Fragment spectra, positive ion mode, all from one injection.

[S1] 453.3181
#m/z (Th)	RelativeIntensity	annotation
115.036	39	C3H8NaO3+
115.970	4
304.114	4
453.319	100	C24H46NaO6+ (precursor)
What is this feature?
Ion C24H46NaO6+, likely [M+Na]+ of C24H46O6; structure open. Estimated probability 0.72. Elutes at 6.5 min.

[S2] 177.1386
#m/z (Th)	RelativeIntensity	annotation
50.896	4
50.922	3
58.066	7	C3H8N+
69.070	4	C5H9+
107.086	7	C8H11+ (C3H6N2 lost)
119.049	18
121.101	9	C9H13+ (C2H4N2 lost)
134.096	71	C9H12N+ (C2H5N lost)
135.117	7	C10H15+ (CH2N2 lost)
151.188	5
153.936	4
177.139	100	C11H17N2+ (precursor)
Identity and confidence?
Ion C11H17N2+, likely [M+H]+ of C11H16N2; structure open. Estimated probability 0.87. Elutes at 6.7 min.
Ranked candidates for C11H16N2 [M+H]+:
  1-(3-Methylphenyl)piperazine, Cc1cccc(N2CCNCC2)c1 20%
  1-(4-methylphenyl)piperazine, Cc1ccc(N2CCNCC2)cc1 5%
  Ortho-Methylphenylpiperazine, Cc1ccccc1N1CCNCC1 3%
  1-methyl-3-phenylpiperazine, CN1CCNC(c2ccccc2)C1 3%
  other 69%

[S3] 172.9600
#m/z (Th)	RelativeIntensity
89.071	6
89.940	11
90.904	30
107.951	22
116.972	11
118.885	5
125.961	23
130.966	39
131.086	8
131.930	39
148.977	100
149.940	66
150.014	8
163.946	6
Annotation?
Likely inorganic or metal-containing ion. Estimated probability 0.80. Elutes at 6.5 min.

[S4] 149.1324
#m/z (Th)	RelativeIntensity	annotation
65.039	13	C5H5+ (C6H12 lost)
67.055	10	C5H7+ (C6H10 lost)
69.070	8	C5H9+ (C6H8 lost)
79.054	15	C6H7+ (C5H10 lost)
81.070	35	C6H9+ (C5H8 lost)
91.054	6	C7H7+ (C4H10 lost)
93.034	6
93.070	54	C7H9+ (C4H8 lost)
95.085	5	C7H11+ (C4H6 lost)
105.070	5	C8H9+ (C3H8 lost)
107.085	44	C8H11+ (C3H6 lost)
121.028	58
121.101	28	C9H13+ (C2H4 lost)
149.132	100	C11H17+ (precursor)
Annotation?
The ion is C11H17+. Estimated probability 1.00. Elutes at 6.7 min.

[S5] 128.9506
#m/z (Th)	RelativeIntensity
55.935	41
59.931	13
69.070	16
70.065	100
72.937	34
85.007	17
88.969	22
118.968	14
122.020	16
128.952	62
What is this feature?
Reads as iron adduct ion (FeC2H3NO2+). This scan alone may not settle the call. Estimated probability 0.95. Elutes at 6.5 min.

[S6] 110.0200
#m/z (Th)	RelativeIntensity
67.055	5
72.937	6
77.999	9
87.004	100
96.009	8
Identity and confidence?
Reads as magnesium adduct ion (MgC2H4N3O+). This scan alone may not settle the call. Estimated probability 0.90. Elutes at 6.5 min.

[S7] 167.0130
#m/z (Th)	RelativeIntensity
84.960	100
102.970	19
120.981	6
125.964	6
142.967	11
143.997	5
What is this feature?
Likely inorganic or metal-containing ion. Estimated probability 0.80. Elutes at 6.5 min.

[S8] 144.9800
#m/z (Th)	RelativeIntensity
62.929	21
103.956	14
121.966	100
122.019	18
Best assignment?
Likely inorganic or metal-containing ion. Estimated probability 0.80. Elutes at 6.6 min.

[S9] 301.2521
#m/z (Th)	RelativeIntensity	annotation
58.893	12
65.076	14
93.070	13	C7H9+
109.101	16	C8H13+
135.117	19	C10H15+
161.133	15	C12H17+
175.148	17	C13H19+
189.164	25	C14H21+
201.165	18	C15H21+
259.147	19
273.160	62
283.242	71	C21H31+ (H2O lost)
286.134	14
301.253	100	C21H33O+ (precursor)
Annotation?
Ion C21H33O+, likely [M+H]+ of C21H32O; structure open. Estimated probability 0.81. Elutes at 6.6 min.
Ranked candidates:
  Allylestrenol, C=CCC1(O)CCC2C3CCC4=CCCCC4C3CCC21C as [M+H]+ 22%
  5alpha-Pregn-2-en-20-one, CC(=O)C1CCC2C3CCC4CC=CCC4(C)C3CCC12C as [M+H]+ 13%
  C=C1CC2C3CCC(=O)C3(C)CCC2C2(C)CCC(C)CC12 as [M+H]+ 8%
  3alpha-hydroxy-5alpha-pregnan-20-one, CC(=O)C1CCC2C3CCC4CC(O)CCC4(C)C3CCC12C as [M+H-H2O]+ 8%
  other 49%

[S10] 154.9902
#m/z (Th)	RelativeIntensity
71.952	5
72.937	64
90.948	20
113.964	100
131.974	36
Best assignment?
Likely inorganic or metal-containing ion. Estimated probability 0.80. Elutes at 6.5 min.

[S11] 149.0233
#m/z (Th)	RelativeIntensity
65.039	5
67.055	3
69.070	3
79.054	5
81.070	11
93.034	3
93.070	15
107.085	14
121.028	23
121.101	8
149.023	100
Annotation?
The ion is C8H5O3+. Elutes at 6.7 min.

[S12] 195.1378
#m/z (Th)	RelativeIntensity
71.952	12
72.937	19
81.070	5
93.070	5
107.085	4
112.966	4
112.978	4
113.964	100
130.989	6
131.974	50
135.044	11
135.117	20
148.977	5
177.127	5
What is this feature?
Ion C12H19O2+, likely [M+H]+ of C12H18O2; structure open. Some main peaks are unassigned, so the spectrum may be mixed. Elutes at 6.7 min.

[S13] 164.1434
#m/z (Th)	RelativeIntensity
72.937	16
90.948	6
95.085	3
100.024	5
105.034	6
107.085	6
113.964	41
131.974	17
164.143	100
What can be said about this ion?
Likely inorganic or metal-containing ion. This scan alone may not settle the call. Estimated probability 0.78. Elutes at 6.6 min.

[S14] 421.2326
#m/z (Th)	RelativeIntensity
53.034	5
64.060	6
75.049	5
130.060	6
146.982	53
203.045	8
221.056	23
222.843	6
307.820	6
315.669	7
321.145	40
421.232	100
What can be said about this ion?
Ion C18H39NaO7P+, likely [M+Na]+ of C18H39O7P; structure open. Elutes at 6.5 min.

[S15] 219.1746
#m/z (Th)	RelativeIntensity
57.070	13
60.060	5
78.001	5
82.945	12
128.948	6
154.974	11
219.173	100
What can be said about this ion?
The ion is C15H23O+. This scan alone may not settle the call. Elutes at 6.5 min.

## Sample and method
Species: Rattus
Instrument: Q Exactive
Preparation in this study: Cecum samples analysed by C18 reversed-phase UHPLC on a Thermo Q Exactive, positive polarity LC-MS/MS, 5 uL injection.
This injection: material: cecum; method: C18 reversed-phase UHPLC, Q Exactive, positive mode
Study: SEED - Rat Cecum
MassIVE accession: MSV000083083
